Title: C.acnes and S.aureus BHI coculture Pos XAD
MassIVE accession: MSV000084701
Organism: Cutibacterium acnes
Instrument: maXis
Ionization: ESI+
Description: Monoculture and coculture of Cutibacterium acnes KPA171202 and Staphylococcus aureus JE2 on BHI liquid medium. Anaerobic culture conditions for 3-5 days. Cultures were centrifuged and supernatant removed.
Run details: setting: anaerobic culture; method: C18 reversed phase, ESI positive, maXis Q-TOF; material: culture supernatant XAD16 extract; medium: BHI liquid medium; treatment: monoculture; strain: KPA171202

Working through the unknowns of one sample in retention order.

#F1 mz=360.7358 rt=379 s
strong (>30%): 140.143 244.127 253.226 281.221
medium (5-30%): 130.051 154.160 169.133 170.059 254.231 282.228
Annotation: Small ions: 140.143 C9H18N+.

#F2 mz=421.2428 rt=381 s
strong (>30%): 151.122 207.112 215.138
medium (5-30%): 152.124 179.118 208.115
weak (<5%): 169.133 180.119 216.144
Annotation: Assigned ions: 215.138 C10H19N2O3+, 207.112 C11H15N2O2+, 179.118 C10H15N2O+, 151.122 C9H15N2+. Ion C21H33N4O5+, likely [M+H]+ of C21H32N4O5; structure open. Class: Carboxylic acids and derivatives.

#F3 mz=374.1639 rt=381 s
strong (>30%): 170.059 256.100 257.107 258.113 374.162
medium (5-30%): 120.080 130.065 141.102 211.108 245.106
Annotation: Small ions: 141.102 C7H13N2O+, 130.065 C9H8N+, 120.080 C8H10N+. Commonly read as 130.065 (indole methylene), 120.080 (phenylalanine immonium), though other structures fit.

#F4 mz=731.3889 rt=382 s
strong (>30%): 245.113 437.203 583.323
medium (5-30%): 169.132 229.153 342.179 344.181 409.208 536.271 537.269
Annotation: No confident match or formula.

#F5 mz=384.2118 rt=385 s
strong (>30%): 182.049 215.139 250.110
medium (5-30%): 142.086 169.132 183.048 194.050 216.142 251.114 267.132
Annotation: Ion C18H30N3O6+, likely [M+H]+ of C18H29N3O6; structure open.

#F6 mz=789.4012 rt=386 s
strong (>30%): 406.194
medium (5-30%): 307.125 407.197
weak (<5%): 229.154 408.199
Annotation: Best ion formula, uncertain: C36H58N6NaO12+.

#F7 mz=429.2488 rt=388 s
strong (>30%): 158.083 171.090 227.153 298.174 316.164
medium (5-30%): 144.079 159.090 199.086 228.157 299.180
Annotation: Assigned ions: 316.164 C17H22N3O3+, 298.174 C14H24N3O4+, 227.153 C15H19N2+, 199.086 C12H11N2O+, 171.090 C11H11N2+. Ion C23H33N4O4+, likely [M+H]+ of C23H32N4O4; structure open.

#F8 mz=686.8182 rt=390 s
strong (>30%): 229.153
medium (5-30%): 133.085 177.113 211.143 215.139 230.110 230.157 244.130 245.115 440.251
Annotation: No confident match or formula.
